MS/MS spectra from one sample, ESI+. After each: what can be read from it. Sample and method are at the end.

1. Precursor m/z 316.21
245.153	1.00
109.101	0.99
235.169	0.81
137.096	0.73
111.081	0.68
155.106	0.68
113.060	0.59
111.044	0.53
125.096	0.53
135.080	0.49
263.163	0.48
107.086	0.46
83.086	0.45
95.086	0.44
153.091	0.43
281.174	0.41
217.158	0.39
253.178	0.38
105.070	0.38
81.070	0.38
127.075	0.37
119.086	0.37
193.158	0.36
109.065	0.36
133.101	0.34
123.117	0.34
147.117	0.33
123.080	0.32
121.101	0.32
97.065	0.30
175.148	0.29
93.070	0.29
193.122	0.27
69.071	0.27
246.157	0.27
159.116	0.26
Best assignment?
Small ions: 147.117 C11H15+, 133.101 C10H13+, 123.117 C9H15+, 121.101 C9H13+, 119.086 C9H11+, 113.060 C6H9O2+, 111.081 C7H11O+, 111.044 C6H7O2+, 109.101 C8H13+, 109.065 C7H9O+, 107.086 C8H11+, 105.070 C8H9+, 97.065 C6H9O+, 95.086 C7H11+, 93.070 C7H9+, 83.086 C6H11+, 81.070 C6H9+, 69.071 C5H9+. tR 13.2 min.

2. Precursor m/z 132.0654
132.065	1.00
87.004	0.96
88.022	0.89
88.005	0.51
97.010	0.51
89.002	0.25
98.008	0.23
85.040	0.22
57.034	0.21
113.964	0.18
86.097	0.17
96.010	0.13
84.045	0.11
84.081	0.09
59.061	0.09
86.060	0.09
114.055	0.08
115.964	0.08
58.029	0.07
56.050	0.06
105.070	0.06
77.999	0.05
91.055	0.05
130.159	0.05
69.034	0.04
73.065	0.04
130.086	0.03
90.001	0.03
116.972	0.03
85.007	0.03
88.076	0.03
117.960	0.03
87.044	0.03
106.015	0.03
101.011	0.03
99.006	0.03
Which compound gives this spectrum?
Small ions: 114.055 C5H8NO2+, 86.060 C4H8NO+, 85.040 C3H5N2O+, 84.081 C5H10N+, 84.045 C4H6NO+, 59.061 C2H7N2+, 58.029 C2H4NO+, 57.034 C3H5O+, 56.050 C3H6N+. tR 13.3 min.

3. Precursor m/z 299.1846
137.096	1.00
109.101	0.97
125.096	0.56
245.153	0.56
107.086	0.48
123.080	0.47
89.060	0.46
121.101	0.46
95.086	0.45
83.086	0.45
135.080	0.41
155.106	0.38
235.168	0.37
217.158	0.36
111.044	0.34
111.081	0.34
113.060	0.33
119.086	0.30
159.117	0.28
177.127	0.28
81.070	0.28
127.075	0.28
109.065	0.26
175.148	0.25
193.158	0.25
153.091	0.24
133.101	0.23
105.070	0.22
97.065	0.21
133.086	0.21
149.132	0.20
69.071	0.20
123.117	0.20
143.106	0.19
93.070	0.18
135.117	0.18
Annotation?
Small ions: 135.117 C10H15+, 133.101 C10H13+, 123.117 C9H15+, 123.080 C8H11O+, 121.101 C9H13+, 119.086 C9H11+, 113.060 C6H9O2+, 111.081 C7H11O+, 111.044 C6H7O2+, 109.101 C8H13+, 109.065 C7H9O+, 107.086 C8H11+, 105.070 C8H9+, 97.065 C6H9O+, 95.086 C7H11+, 93.070 C7H9+, 89.060 C4H9O2+, 83.086 C6H11+, 81.070 C6H9+, 69.071 C5H9+. tR 13.1 min.

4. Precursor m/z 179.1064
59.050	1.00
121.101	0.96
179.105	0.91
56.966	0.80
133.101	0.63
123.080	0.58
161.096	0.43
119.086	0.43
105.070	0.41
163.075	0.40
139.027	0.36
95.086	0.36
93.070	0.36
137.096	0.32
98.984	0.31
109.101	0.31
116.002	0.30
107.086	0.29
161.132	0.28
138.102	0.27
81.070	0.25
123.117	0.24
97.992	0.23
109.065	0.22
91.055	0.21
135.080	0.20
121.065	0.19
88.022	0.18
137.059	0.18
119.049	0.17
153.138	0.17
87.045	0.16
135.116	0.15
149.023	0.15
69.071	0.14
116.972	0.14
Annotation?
Small ions: 135.116 C10H15+, 133.101 C10H13+, 123.117 C9H15+, 121.101 C9H13+, 119.086 C9H11+, 109.101 C8H13+, 109.065 C7H9O+, 107.086 C8H11+, 105.070 C8H9+, 95.086 C7H11+, 93.070 C7H9+, 91.055 C7H7+, 87.045 C4H7O2+, 81.070 C6H9+, 69.071 C5H9+, 59.050 C3H7O+. tR 13.2 min.

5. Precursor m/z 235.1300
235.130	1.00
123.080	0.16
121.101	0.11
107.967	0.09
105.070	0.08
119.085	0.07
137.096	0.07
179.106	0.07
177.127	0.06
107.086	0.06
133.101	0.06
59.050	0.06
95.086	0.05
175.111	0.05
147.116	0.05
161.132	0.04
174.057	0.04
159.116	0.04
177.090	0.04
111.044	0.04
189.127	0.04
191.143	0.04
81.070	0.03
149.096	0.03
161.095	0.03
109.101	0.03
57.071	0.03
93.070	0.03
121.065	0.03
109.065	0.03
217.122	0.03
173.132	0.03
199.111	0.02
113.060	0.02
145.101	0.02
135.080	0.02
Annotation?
Small ions: 121.101 C9H13+, 109.101 C8H13+, 109.065 C7H9O+, 107.086 C8H11+, 95.086 C7H11+, 93.070 C7H9+, 81.070 C6H9+, 59.050 C3H7O+, 57.071 C4H9+. tR 13.2 min.

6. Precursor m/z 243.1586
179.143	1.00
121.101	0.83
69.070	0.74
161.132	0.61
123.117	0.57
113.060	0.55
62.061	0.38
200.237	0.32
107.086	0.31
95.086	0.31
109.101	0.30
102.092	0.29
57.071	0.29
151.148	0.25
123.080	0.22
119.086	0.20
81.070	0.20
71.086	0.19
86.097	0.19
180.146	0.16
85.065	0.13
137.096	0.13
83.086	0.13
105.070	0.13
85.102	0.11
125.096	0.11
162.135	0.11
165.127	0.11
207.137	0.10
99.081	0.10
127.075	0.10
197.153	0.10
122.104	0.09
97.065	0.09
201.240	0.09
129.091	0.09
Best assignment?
Small ions: 129.091 C7H13O2+, 123.117 C9H15+, 121.101 C9H13+, 113.060 C6H9O2+, 109.101 C8H13+, 107.086 C8H11+, 99.081 C6H11O+, 97.065 C6H9O+, 95.086 C7H11+, 86.097 C5H12N+, 85.102 C6H13+, 85.065 C5H9O+, 83.086 C6H11+, 81.070 C6H9+, 71.086 C5H11+, 69.070 C5H9+, 62.061 C2H8NO+, 57.071 C4H9+. tR 13.2 min.

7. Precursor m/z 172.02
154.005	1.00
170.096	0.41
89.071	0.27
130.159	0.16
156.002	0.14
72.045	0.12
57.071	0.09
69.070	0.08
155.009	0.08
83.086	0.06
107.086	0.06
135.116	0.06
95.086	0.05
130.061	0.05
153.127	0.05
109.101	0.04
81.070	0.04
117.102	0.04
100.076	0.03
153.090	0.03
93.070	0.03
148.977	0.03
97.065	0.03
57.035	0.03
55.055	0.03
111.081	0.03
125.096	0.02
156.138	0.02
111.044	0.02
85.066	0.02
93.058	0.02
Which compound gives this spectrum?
Small ions: 72.045 C3H6NO+. tR 13.3 min.

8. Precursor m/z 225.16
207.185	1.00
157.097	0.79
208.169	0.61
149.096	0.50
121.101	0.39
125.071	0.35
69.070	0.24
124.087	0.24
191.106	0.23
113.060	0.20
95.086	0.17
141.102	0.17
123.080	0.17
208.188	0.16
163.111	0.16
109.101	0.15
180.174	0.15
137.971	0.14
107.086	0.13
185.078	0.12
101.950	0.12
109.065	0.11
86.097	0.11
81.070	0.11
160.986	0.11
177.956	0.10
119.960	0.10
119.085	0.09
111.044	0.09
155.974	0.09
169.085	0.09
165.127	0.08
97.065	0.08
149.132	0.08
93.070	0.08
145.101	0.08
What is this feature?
Small ions: 121.101 C9H13+, 119.085 C9H11+, 113.060 C6H9O2+, 111.044 C6H7O2+, 109.101 C8H13+, 109.065 C7H9O+, 107.086 C8H11+, 97.065 C6H9O+, 95.086 C7H11+, 93.070 C7H9+, 86.097 C5H12N+, 81.070 C6H9+, 69.070 C5H9+. tR 13.3 min.

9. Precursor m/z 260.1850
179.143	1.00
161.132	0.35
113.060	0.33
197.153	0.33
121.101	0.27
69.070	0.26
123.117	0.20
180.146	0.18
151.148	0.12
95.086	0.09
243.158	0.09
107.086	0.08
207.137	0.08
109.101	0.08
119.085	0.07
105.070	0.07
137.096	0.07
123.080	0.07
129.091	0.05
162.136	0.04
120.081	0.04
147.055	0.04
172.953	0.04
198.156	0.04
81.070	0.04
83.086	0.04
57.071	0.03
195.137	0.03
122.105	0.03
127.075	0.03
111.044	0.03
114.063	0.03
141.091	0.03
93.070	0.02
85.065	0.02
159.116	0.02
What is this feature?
Small ions: 123.117 C9H15+, 113.060 C6H9O2+, 109.101 C8H13+, 95.086 C7H11+, 69.070 C5H9+. tR 13.2 min.

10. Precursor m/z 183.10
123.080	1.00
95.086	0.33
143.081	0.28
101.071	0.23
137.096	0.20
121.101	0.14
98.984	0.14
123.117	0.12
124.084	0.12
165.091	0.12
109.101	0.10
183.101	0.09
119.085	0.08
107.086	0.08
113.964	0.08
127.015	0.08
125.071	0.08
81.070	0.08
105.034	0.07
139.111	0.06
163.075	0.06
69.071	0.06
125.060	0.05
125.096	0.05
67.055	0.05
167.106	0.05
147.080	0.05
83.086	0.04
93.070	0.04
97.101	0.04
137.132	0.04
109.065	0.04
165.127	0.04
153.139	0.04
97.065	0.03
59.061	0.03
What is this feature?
Small ions: 143.081 C6H11N2O2+, 123.117 C9H15+, 121.101 C9H13+, 119.085 C9H11+, 109.101 C8H13+, 107.086 C8H11+, 95.086 C7H11+, 81.070 C6H9+, 69.071 C5H9+, 67.055 C5H7+. tR 13.2 min.

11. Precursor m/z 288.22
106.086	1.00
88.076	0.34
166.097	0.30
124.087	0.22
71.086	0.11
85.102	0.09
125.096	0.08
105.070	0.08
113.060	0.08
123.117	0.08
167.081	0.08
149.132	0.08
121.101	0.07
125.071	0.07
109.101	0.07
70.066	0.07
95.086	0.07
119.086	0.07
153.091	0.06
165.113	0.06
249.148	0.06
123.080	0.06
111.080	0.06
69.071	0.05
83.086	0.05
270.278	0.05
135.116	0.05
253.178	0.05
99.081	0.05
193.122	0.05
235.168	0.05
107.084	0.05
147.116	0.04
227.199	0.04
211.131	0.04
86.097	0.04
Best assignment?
Small ions: 124.087 C6H10N3+, 123.117 C9H15+, 109.101 C8H13+, 95.086 C7H11+, 88.076 C4H10NO+, 85.102 C6H13+, 83.086 C6H11+, 71.086 C5H11+, 70.066 C4H8N+, 69.071 C5H9+. tR 13.2 min.

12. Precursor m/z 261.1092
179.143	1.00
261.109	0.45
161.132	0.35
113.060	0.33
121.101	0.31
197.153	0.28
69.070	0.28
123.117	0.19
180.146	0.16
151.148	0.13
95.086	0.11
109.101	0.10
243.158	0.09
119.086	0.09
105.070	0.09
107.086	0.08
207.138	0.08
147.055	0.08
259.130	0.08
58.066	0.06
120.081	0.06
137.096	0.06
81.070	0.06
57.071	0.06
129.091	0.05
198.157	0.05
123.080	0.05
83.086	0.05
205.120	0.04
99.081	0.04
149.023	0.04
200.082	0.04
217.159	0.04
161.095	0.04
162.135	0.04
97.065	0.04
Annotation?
Small ions: 129.091 C7H13O2+, 123.117 C9H15+, 121.101 C9H13+, 120.081 C8H10N+, 119.086 C9H11+, 113.060 C6H9O2+, 109.101 C8H13+, 107.086 C8H11+, 105.070 C8H9+, 95.086 C7H11+, 81.070 C6H9+, 69.070 C5H9+, 58.066 C3H8N+, 57.071 C4H9+. tR 13.2 min.

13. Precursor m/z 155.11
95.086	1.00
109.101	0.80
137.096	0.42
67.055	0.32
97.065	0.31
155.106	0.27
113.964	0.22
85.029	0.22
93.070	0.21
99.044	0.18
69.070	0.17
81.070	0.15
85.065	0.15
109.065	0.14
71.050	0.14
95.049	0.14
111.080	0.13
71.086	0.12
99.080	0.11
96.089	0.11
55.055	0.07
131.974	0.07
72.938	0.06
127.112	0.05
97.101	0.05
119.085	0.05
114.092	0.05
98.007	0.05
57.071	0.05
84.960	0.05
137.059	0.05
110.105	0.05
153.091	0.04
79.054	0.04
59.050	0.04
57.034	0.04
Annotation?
Unassigned. tR 13.2 min.

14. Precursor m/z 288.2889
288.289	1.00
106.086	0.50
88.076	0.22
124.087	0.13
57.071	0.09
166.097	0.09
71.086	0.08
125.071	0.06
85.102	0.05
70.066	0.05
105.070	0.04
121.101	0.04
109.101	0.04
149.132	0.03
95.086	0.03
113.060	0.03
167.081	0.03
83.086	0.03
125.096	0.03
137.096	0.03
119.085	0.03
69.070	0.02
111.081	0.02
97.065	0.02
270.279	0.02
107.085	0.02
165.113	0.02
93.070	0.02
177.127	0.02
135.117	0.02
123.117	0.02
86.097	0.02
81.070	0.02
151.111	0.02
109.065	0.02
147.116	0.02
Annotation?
Small ions: 106.086 C4H12NO2+, 88.076 C4H10NO+, 85.102 C6H13+, 83.086 C6H11+, 71.086 C5H11+, 70.066 C4H8N+, 57.071 C4H9+. tR 13.3 min.

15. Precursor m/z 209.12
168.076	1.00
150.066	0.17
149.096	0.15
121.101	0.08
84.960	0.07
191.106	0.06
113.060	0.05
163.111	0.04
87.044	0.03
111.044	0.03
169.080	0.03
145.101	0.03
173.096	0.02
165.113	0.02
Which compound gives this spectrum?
Unknown. tR 13.3 min.

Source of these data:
Source: Nostoc punctiforme
Acquired on: Q Exactive
Preparation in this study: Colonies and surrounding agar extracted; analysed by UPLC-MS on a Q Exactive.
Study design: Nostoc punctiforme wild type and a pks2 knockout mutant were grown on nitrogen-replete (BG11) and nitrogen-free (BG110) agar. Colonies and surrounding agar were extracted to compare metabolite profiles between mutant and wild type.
Genotype: wild type
Strain: ATCC 29133 (PCC 73102)
Medium: BG110 agar (no nitrogen)
Extract: colony and surrounding agar
Title: Nostoc punctiforme ATCC 29133
Accession: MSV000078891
